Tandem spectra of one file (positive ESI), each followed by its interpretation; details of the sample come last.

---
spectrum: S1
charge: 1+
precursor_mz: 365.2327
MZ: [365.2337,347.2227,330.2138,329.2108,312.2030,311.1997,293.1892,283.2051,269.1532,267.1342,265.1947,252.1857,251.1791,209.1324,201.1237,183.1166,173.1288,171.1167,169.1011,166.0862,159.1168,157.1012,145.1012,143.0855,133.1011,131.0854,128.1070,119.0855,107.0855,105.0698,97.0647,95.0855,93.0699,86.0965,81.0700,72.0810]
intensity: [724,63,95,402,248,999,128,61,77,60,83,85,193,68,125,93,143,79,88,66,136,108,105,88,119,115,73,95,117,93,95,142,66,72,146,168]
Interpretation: C21H33O5+; most likely C21H32O5 as [M+H]+. No structure assigned. Confidence 0.83. Retention time: 2.1 min.
Peak assignments: 365.2337: precursor | 347.2227: C21H31O4+ | 329.2108: C21H29O3+ | 311.1997: C21H27O2+ | 293.1892: C21H25O+ | 283.2051: C20H27O+ | 269.1532: C18H21O2+ | 265.1947: C20H25+ | 251.1791: C19H23+ | 183.1166: C14H15+ | 171.1167: C13H15+ | 169.1011: C13H13+ | 159.1168: C12H15+ | 157.1012: C12H13+ | 145.1012: C11H13+ | 143.0855: C11H11+ | 133.1011: C10H13+ | 131.0854: C10H11+ | 119.0855: C9H11+ | 107.0855: C8H11+ | 105.0698: C8H9+ | 97.0647: C6H9O+ | 95.0855: C7H11+ | 93.0699: C7H9+ | 81.0700: C6H9+
Chance of each structure for C21H32O5 [M+H]+: 3a,11b,21-Trihydroxy-20-oxo-5b-pregnan-18-al, CC12CCC(O)CC1CCC1C2C(O)CC2(C=O)C(C(=O)CO)CCC12 0.27 | Tetrahydrocortisone, CC12CCC(O)CC1CCC1C2C(=O)CC2(C)C1CCC2(O)C(=O)CO 0.16 | Tetrahydroaldosterone, CC12CCC(O)CC1CCC1C2C2CC3(C(O)O2)C(C(=O)CO)CCC13 0.05 | not listed 0.52

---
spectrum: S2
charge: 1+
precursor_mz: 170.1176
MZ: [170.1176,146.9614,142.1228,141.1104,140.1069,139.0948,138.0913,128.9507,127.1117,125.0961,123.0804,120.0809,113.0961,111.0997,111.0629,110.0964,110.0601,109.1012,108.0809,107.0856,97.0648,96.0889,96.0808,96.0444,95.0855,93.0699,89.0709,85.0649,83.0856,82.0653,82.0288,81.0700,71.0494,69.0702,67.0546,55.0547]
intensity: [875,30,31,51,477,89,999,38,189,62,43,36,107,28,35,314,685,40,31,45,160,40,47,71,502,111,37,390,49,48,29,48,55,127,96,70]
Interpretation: C9H16NO2+; most likely C9H15NO2 as [M+H]+. No structure assigned. Confidence 0.84. Retention time: 2.2 min.
Peak assignments: 170.1176: precursor | 140.1069: C8H14NO+ | 138.0913: C8H12NO+ | 127.1117: C8H15O+ | 125.0961: C8H13O+ | 123.0804: C8H11O+ | 113.0961: C7H13O+ | 110.0964: C7H12N+ | 110.0601: C6H8NO+ | 107.0856: C8H11+ | 97.0648: C6H9O+ | 96.0808: C6H10N+ | 96.0444: C5H6NO+ | 95.0855: C7H11+ | 93.0699: C7H9+ | 85.0649: C5H9O+ | 83.0856: C6H11+ | 82.0653: C5H8N+ | 81.0700: C6H9+ | 71.0494: C4H7O+ | 69.0702: C5H9+ | 67.0546: C5H7+ | 55.0547: C4H7+

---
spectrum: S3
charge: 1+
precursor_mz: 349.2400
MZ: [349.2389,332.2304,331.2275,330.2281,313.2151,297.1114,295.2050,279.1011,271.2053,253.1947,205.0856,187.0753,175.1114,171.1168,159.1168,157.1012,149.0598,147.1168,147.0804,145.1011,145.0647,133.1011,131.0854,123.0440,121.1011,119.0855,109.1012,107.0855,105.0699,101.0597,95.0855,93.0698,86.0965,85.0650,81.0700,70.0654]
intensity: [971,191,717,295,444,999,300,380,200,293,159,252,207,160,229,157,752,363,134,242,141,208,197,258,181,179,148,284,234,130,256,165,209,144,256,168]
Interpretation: Small ions: 171.1168 C13H15+, 159.1168 C12H15+, 157.1012 C12H13+, 147.1168 C11H15+, 145.1011 C11H13+, 133.1011 C10H13+, 131.0854 C10H11+, 119.0855 C9H11+, 109.1012 C8H13+, 107.0855 C8H11+, 105.0699 C8H9+, 95.0855 C7H11+, 93.0698 C7H9+, 86.0965 C5H12N+, 81.0700 C6H9+, 70.0654 C4H8N+. Retention time: 2.2 min.

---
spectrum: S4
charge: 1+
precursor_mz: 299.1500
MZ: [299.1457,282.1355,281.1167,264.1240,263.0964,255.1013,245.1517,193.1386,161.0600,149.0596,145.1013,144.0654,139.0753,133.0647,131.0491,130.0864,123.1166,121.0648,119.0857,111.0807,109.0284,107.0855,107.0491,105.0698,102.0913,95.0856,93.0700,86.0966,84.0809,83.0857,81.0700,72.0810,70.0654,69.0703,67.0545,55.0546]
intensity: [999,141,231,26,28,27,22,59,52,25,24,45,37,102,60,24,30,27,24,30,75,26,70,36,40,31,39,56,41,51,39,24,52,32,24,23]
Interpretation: Losses from the precursor: C6H8O6 to 123.1166, C6H12O6 to 119.0857. Small ions: 145.1013 C11H13+, 123.1166 C9H15+, 119.0857 C9H11+, 107.0855 C8H11+, 105.0698 C8H9+, 95.0856 C7H11+, 93.0700 C7H9+, 86.0966 C5H12N+, 84.0809 C5H10N+, 83.0857 C6H11+, 81.0700 C6H9+, 72.0810 C4H10N+, 70.0654 C4H8N+, 69.0703 C5H9+, 67.0545 C5H7+, 55.0546 C4H7+. Retention time: 2.2 min.

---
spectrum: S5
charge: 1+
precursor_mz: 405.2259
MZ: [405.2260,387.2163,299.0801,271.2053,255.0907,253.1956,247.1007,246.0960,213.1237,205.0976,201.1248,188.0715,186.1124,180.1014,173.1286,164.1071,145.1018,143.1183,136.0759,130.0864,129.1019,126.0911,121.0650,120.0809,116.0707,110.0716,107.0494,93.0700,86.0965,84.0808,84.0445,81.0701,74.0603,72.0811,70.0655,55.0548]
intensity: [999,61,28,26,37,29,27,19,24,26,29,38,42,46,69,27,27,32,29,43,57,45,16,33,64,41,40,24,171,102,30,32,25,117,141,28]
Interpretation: Best ion formula, uncertain: C18H33N2O8+. This scan alone may not settle the call. Confidence 0.63. Retention time: 2.2 min.
Peak assignments: 405.2260: precursor | 246.0960: C10H16NO6+ | 213.1237: C10H17N2O3+ | 205.0976: C11H13N2O2+ | 201.1248: C9H17N2O3+ | 188.0715: C11H10NO2+ | 186.1124: C9H16NO3+ | 180.1014: C10H14NO2+ | 173.1286: C8H17N2O2+ | 164.1071: C10H14NO+ | 145.1018: C11H13+ | 143.1183: C7H15N2O+ | 136.0759: C8H10NO+ | 130.0864: C6H12NO2+ | 129.1019: C6H13N2O+ | 126.0911: C7H12NO+ | 121.0650: C8H9O+ | 120.0809: C8H10N+ | 116.0707: C5H10NO2+ | 107.0494: C7H7O+ | 93.0700: C7H9+ | 86.0965: C5H12N+ | 84.0808: C5H10N+ | 84.0445: C4H6NO+ | 81.0701: C6H9+ | 74.0603: C3H8NO+ | 72.0811: C4H10N+ | 70.0655: C4H8N+ | 55.0548: C4H7+

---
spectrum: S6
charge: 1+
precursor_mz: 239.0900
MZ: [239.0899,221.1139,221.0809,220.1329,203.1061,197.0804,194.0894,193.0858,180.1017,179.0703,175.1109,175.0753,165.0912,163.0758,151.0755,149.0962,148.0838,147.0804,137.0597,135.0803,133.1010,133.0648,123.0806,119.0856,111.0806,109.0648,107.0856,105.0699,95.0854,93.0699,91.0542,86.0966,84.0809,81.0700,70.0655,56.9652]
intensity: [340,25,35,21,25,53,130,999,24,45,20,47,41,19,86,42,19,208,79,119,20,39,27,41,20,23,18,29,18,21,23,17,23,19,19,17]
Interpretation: C12H15O5+; most likely C12H14O5 as [M+H]+. No structure assigned. Confidence 0.80. Retention time: 2.2 min.
Peak assignments: 239.0899: precursor | 197.0804: C10H13O4+ | 193.0858: C11H13O3+ | 179.0703: C10H11O3+ | 175.0753: C11H11O2+ | 165.0912: C10H13O2+ | 151.0755: C9H11O2+ | 149.0962: C10H13O+ | 147.0804: C10H11O+ | 137.0597: C8H9O2+ | 135.0803: C9H11O+ | 119.0856: C9H11+

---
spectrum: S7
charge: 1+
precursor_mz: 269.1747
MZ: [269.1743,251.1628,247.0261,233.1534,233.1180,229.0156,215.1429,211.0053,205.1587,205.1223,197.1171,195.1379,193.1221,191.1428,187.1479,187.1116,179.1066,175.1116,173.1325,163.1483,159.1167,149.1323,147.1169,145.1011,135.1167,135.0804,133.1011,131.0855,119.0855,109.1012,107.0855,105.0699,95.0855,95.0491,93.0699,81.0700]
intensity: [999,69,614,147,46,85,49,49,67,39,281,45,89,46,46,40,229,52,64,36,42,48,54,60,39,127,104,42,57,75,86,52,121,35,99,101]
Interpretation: C15H25O4+; most likely C15H24O4 as [M+H]+. No structure assigned. Confidence 0.82. Retention time: 2.3 min.
Peak assignments: 269.1743: precursor | 251.1628: C15H23O3+ | 233.1534: C15H21O2+ | 215.1429: C15H19O+ | 205.1587: C14H21O+ | 205.1223: C13H17O2+ | 197.1171: C11H17O3+ | 195.1379: C12H19O2+ | 193.1221: C12H17O2+ | 191.1428: C13H19O+ | 187.1479: C14H19+ | 187.1116: C13H15O+ | 179.1066: C11H15O2+ | 175.1116: C12H15O+ | 173.1325: C13H17+ | 163.1483: C12H19+ | 159.1167: C12H15+ | 149.1323: C11H17+ | 147.1169: C11H15+ | 145.1011: C11H13+ | 135.1167: C10H15+ | 135.0804: C9H11O+ | 133.1011: C10H13+ | 131.0855: C10H11+ | 119.0855: C9H11+ | 109.1012: C8H13+ | 107.0855: C8H11+ | 105.0699: C8H9+ | 95.0855: C7H11+ | 95.0491: C6H7O+ | 93.0699: C7H9+ | 81.0700: C6H9+

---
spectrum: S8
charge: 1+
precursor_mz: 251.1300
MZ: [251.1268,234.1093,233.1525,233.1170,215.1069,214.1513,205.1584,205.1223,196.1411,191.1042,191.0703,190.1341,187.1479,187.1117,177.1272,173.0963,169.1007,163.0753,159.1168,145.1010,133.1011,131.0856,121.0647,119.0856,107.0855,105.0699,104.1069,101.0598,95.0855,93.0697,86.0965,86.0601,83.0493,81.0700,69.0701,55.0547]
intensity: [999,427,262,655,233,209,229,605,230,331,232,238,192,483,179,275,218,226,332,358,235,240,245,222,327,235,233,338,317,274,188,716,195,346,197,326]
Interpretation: Small ions: 159.1168 C12H15+, 145.1010 C11H13+, 133.1011 C10H13+, 131.0856 C10H11+, 119.0856 C9H11+, 107.0855 C8H11+, 105.0699 C8H9+, 95.0855 C7H11+, 93.0697 C7H9+, 86.0965 C5H12N+, 81.0700 C6H9+, 69.0701 C5H9+, 55.0547 C4H7+. Retention time: 2.3 min.

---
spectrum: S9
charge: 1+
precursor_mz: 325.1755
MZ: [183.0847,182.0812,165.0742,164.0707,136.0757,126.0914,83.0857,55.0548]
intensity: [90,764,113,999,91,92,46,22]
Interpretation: Best ion formula, uncertain: C16H25N2O5+. The call may need more than this one scan. Confidence 0.70. Retention time: 2.4 min.
Peak assignments: 182.0812: C9H12NO3+ | 164.0707: C9H10NO2+ | 136.0757: C8H10NO+ | 126.0914: C7H12NO+ | 83.0857: C6H11+

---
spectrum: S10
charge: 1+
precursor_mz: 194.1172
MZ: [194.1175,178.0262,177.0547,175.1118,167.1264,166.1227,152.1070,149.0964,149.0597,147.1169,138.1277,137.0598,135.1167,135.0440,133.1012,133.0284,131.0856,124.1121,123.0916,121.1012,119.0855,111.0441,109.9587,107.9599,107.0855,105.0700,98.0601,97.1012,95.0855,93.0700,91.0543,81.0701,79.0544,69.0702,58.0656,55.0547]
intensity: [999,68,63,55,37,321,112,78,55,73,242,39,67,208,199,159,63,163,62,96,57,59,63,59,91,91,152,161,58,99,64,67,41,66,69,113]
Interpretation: Best ion formula, uncertain: C11H16NO2+. Confidence 0.74. Retention time: 2.4 min.
Peak assignments: 194.1175: precursor | 166.1227: C10H16NO+ | 152.1070: C9H14NO+ | 149.0964: C10H13O+ | 149.0597: C9H9O2+ | 138.1277: C9H16N+ | 137.0598: C8H9O2+ | 135.1167: C10H15+ | 135.0440: C8H7O2+ | 133.1012: C10H13+ | 131.0856: C10H11+ | 124.1121: C8H14N+ | 119.0855: C9H11+ | 111.0441: C6H7O2+ | 107.0855: C8H11+ | 105.0700: C8H9+ | 98.0601: C5H8NO+ | 97.1012: C7H13+ | 95.0855: C7H11+ | 93.0700: C7H9+ | 91.0543: C7H7+ | 81.0701: C6H9+ | 79.0544: C6H7+ | 69.0702: C5H9+ | 58.0656: C3H8N+ | 55.0547: C4H7+

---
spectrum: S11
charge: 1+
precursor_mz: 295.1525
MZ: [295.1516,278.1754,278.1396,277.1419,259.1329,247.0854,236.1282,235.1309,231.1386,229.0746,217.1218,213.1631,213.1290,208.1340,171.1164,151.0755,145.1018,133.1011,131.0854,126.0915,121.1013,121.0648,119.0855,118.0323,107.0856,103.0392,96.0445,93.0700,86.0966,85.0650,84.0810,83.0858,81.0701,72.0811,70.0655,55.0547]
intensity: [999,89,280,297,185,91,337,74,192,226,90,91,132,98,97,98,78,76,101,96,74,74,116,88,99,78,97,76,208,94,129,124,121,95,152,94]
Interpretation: Losses from the precursor: H2O to 277.1419, 2 H2O to 259.1329, C2H4O2 to 235.1309, C6H10O5 to 133.1011. Small ions: 145.1018 C11H13+, 133.1011 C10H13+, 131.0854 C10H11+, 119.0855 C9H11+, 107.0856 C8H11+, 103.0392 C4H7O3+, 93.0700 C7H9+, 86.0966 C5H12N+, 84.0810 C5H10N+, 83.0858 C6H11+, 81.0701 C6H9+, 72.0811 C4H10N+, 70.0655 C4H8N+, 55.0547 C4H7+. Retention time: 2.4 min.

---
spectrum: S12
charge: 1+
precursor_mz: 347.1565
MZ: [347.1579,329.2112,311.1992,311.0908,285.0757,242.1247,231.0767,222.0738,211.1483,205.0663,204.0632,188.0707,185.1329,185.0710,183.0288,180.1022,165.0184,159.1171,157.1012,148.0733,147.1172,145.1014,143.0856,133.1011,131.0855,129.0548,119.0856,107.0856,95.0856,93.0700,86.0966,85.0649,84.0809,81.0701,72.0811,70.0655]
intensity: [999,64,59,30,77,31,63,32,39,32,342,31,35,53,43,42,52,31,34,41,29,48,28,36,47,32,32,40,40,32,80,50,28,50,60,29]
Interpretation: Small ions: 159.1171 C12H15+, 157.1012 C12H13+, 147.1172 C11H15+, 145.1014 C11H13+, 143.0856 C11H11+, 133.1011 C10H13+, 131.0855 C10H11+, 119.0856 C9H11+, 107.0856 C8H11+, 95.0856 C7H11+, 93.0700 C7H9+, 86.0966 C5H12N+, 84.0809 C5H10N+, 81.0701 C6H9+, 72.0811 C4H10N+, 70.0655 C4H8N+. Retention time: 2.4 min.

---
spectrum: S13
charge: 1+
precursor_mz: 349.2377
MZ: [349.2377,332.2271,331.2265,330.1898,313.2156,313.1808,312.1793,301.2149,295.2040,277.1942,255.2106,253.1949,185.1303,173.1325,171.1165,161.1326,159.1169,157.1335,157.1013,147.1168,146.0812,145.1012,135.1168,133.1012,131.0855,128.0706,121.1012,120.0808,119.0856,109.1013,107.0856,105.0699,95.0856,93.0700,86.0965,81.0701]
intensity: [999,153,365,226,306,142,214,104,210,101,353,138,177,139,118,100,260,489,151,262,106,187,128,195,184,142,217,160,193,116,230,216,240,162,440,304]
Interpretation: Losses from the precursor: H2O to 331.2265, 2 H2O to 313.2156. Small ions: 173.1325 C13H17+, 171.1165 C13H15+, 161.1326 C12H17+, 159.1169 C12H15+, 157.1013 C12H13+, 147.1168 C11H15+, 146.0812 C6H12NO3+, 145.1012 C11H13+, 135.1168 C10H15+, 133.1012 C10H13+, 131.0855 C10H11+, 120.0808 C8H10N+, 119.0856 C9H11+, 109.1013 C8H13+, 107.0856 C8H11+, 105.0699 C8H9+, 95.0856 C7H11+, 93.0700 C7H9+, 86.0965 C5H12N+, 81.0701 C6H9+. Retention time: 2.4 min.

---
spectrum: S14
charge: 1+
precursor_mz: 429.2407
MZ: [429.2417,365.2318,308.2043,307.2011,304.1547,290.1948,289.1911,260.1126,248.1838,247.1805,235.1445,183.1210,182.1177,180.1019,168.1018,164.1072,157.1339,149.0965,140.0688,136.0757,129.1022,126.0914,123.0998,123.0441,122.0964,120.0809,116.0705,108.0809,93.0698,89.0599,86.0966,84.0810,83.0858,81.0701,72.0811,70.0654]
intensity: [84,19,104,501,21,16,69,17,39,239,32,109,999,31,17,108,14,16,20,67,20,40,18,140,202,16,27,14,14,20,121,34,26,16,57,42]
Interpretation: Small ions: 122.0964 C8H12N+, 86.0966 C5H12N+, 72.0811 C4H10N+. Tentative formulas, best first: C21H37N2O5S+ 0.15. Retention time: 2.4 min.

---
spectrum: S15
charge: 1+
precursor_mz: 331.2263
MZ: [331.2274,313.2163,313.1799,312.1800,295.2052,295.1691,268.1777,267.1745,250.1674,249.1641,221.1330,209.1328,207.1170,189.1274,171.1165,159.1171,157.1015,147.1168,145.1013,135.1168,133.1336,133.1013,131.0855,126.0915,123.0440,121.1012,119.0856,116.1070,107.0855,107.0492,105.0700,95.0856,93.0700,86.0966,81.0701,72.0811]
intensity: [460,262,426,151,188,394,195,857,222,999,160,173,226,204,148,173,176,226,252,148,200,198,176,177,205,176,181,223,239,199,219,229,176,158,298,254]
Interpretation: Losses from the precursor: H2O to 313.2163, 2 H2O to 295.2052. Small ions: 159.1171 C12H15+, 157.1015 C12H13+, 147.1168 C11H15+, 145.1013 C11H13+, 135.1168 C10H15+, 133.1336 C6H17N2O+, 133.1013 C10H13+, 131.0855 C10H11+, 119.0856 C9H11+, 107.0855 C8H11+, 105.0700 C8H9+, 95.0856 C7H11+, 93.0700 C7H9+, 86.0966 C5H12N+, 81.0701 C6H9+, 72.0811 C4H10N+. Retention time: 2.5 min.

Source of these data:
Sample origin: Rattus norvegicus
Instrument: Q Exactive
Material: feces
Project: ONR RatStudy
Repository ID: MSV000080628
